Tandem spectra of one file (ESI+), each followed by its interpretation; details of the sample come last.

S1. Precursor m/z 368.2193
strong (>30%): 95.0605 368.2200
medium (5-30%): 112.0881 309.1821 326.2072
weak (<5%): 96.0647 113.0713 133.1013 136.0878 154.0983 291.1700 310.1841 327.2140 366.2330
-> Ion formula probably C18H30N3O5+. RT 166 s.
Annotated peaks: 95.0605 = C5H7N2+ | 112.0881 = C5H10N3+ | 113.0713 = C5H9N2O+ | 136.0878 = C7H10N3+ | 154.0983 = C7H12N3O+ | 291.1700 = C16H23N2O3+ | 309.1821 = C16H25N2O4+ | 326.2072 = C16H28N3O4+ | 368.2200 = C18H30N3O5+ precursor

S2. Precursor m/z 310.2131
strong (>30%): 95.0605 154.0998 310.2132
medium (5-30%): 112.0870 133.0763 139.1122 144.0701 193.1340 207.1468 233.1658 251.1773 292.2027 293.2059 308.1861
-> Likely formula C16H27N3O3 ([M+H]+, ion C16H28N3O3+). RT 170 s.
Annotated peaks: 95.0605 = C5H7N2+ | 112.0870 = C5H10N3+ | 133.0763 = C8H9N2+ | 139.1122 = C9H15O+ | 193.1340 = C11H17N2O+ | 233.1658 = C14H21N2O+ | 251.1773 = C14H23N2O2+ | 292.2027 = C16H26N3O2+ | 310.2132 = C16H28N3O3+ precursor

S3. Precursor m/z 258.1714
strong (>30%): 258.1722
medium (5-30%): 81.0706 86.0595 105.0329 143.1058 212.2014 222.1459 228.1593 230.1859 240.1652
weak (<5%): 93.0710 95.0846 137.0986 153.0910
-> Likely formula C13H23NO4 ([M+H]+, ion C13H24NO4+). RT 178 s.

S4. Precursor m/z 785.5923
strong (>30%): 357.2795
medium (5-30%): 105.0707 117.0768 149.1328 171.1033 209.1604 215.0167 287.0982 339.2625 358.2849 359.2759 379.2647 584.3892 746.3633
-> Ion formula probably C48H81O8+. RT 276 s.
Annotated peaks: 105.0707 = C8H9+ | 149.1328 = C11H17+ | 171.1033 = C9H15O3+ | 357.2795 = C24H37O2+ | 359.2759 = C27H35+ | 379.2647 = C26H35O2+

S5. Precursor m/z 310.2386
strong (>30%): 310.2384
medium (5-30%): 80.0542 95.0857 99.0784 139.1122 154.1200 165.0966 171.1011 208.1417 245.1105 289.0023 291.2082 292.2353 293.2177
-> Ion formula probably C18H32NO3+. Much of the strong signal is not assigned to this ion. RT 301 s.

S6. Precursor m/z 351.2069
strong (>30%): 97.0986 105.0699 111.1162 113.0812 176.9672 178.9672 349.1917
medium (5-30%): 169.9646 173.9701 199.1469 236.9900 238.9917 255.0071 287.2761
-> By mass alone: 113.0812 C4H9N4+, 111.1162 C8H15+, 105.0699 C8H9+. No confident formula. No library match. RT 460 s.

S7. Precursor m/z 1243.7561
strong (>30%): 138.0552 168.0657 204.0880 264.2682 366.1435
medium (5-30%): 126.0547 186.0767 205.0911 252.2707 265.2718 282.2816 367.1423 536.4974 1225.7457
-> Ion formula probably C60H111N2O24+. RT 462 s.
Candidates for C60H110N2O24 [M+H]+, with the chance of each: Gb4Cer t18:0/16:1, CCCCCCCCCC=CCCCCC(=O)NC(COC1OC(CO)C(OC2OC(CO)C(OC3OC(CO)C(O)C(OC4OC(CO)C(O)C(O)C4NC(C)=O)C3O)C(O)C2O)C(O)C1O)C(O)C(O)CCCCCCCCCCCCCC (34%) | iGb4Cer t18:0/16:1, CCCCCCC=CCCCCCCCC(=O)NC(COC1OC(CO)C(OC2OC(CO)C(O)C(OC3OC(CO)C(O)C(OC4OC(CO)C(O)C(O)C4NC(C)=O)C3O)C2O)C(O)C1O)C(O)C(O)CCCCCCCCCCCCCC (14%) | GA1 t18:0/16:1, CCCCCCC=CCCCCCCCC(=O)NC(COC1OC(CO)C(OC2OC(CO)C(OC3OC(CO)C(O)C(OC4OC(CO)C(O)C(O)C4O)C3NC(C)=O)C(O)C2O)C(O)C1O)C(O)C(O)CCCCCCCCCCCCCC (4%) | not listed (48%)
Annotated peaks: 126.0547 = C6H8NO2+ | 138.0552 = C7H8NO2+ | 168.0657 = C8H10NO3+ | 186.0767 = C8H12NO4+ | 204.0880 = C8H14NO5+ | 252.2707 = C17H34N+ | 264.2682 = C18H34N+ | 282.2816 = C18H36NO+ | 1225.7457 = C60H109N2O23+

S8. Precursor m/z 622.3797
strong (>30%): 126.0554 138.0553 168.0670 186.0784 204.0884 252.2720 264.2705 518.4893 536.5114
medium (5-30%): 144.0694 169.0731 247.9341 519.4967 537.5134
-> Ion formula probably C30H56NO12+. RT 463 s.

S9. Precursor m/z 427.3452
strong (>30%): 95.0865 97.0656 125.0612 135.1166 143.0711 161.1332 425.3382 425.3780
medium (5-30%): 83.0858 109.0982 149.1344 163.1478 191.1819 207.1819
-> By mass alone: 161.1332 C12H17+, 125.0612 C7H9O2+, 95.0865 C7H11+, 83.0858 C6H11+. No confident formula. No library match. RT 476 s.

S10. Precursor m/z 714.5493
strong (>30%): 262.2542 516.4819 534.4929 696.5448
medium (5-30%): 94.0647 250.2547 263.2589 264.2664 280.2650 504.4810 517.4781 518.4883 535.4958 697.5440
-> Tentatively the lipid HexCer 34:2;O3 (C40H75NO9, [M+H]+). RT 496 s.
Annotated peaks: 94.0647 = C6H8N+ | 250.2547 = C17H32N+ | 262.2542 = C18H32N+ | 280.2650 = C18H34NO+ | 504.4810 = C33H62NO2+ | 516.4819 = C34H62NO2+ | 517.4781 = C38H61+ | 534.4929 = C34H64NO3+ | 696.5448 = C40H74NO8+

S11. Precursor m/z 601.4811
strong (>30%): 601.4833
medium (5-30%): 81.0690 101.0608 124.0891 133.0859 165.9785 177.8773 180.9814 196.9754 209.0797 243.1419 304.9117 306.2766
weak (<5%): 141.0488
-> Ion formula probably C36H66NaO5+. Another ion of the same compound would help confirm this. RT 529 s.

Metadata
Sample origin: Homo sapiens
Acquired on: maXis
Sample metadata: material: stool; extract: ethanol extraction; clinical group: rotavirus vaccine non-responder; recent antibiotic use: <1 month
Data set: CMI - UVA Fecal Metabolomics 10.11.2018
Keywords: CMI, GNPS, Fecal, Metabolomics
Accession: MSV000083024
